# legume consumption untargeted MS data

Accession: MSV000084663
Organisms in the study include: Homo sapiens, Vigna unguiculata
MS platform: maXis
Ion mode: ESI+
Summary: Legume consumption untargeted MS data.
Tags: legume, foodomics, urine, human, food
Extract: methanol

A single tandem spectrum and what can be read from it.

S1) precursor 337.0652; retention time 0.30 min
99.043 , 67;
126.031 , 66 "C4H4N3O2+";
141.043 , 128;
145.050 , 135;
152.011 , 111;
156.031 , 63;
166.072 , 61;
169.036 , 999 "C5H5N4O3+";
194.047 , 85;
212.055 , 98
Best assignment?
[2M+H]+ of C5H4N4O3, probably Uric acid, O=c1[nH]c(=O)c2[nH]c(O)nc2[nH]1. Another ion of the same compound would help confirm this.
